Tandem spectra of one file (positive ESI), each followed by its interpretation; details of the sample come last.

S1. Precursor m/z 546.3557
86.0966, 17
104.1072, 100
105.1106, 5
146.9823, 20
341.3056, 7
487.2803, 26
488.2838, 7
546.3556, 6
Ion C26H54NNaO7P+, likely [M+Na]+ of C26H54NO7P; structure open. Likely class: Glycerophospholipids. Confidence 0.99. tR 333 s.

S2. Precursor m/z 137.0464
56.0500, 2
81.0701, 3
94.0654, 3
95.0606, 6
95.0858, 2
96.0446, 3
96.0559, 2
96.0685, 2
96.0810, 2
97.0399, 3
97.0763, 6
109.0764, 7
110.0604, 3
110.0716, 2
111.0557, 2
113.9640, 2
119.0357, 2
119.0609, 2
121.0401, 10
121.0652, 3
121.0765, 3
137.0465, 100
Precursor loses H2O to 119.0357. Tentative composition C5H5N4O+. tR 333 s.

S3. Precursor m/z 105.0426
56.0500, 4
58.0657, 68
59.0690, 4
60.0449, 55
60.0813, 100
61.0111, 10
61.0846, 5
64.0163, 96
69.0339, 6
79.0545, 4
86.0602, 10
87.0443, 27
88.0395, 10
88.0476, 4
Tentative composition C4H6N2Na+. Another ion of the same compound would help confirm this. tR 336 s.

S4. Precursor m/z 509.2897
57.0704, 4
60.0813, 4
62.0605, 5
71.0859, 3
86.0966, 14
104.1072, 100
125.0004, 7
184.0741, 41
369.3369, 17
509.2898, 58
By mass alone: 104.1072 C5H14NO+, 86.0966 C5H12N+, 62.0605 C2H8NO+. Possible markers: 104.1072 (choline). No confident formula. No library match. tR 335 s.

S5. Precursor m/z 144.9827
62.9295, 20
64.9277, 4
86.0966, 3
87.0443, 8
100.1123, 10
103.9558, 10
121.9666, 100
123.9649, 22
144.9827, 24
Reads as inorganic or metal-containing ion. Confidence 0.80. tR 339 s.

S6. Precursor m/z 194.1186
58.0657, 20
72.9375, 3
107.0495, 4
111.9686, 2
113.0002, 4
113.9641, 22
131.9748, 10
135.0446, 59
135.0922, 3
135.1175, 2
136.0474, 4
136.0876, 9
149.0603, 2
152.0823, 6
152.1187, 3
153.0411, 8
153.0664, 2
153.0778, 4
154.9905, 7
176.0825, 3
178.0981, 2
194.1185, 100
Precursor loses C3H9N to 135.0446. Tentative composition C11H16NO2+. Confidence 0.89. tR 332 s.

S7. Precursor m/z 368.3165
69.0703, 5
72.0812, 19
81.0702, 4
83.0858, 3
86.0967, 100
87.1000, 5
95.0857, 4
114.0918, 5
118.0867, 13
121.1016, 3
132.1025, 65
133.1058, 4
Fragments: 132.1025 C6H14NO2+, 118.0867 C5H12NO2+, 114.0918 C6H12NO+, 86.0967 C5H12N+, 72.0812 C4H10N+, 69.0703 C5H9+. A weak lead: FA 16:1 amide of leucine, C22H41NO3, [M+H]+. Confidence 0.66. tR 336 s.

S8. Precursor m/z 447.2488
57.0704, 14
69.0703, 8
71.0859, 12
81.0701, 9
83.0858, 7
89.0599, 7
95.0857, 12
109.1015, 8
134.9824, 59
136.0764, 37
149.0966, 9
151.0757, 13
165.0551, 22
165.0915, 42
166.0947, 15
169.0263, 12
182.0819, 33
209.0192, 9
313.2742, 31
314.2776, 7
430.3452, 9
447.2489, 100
Ion C20H41NaO7P+, likely [M+Na]+ of C20H41O7P; structure open. Another ion of the same compound would help confirm this. Confidence 0.73. tR 332 s.

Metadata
Organism or sample type: Mus musculus
Instrument: Q-Exactive
Study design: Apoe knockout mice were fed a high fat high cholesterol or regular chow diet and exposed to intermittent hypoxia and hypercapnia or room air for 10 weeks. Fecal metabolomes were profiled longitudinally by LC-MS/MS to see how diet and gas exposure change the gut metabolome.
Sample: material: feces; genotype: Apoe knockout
Title: ApoEKO IHC mousegut
Accession: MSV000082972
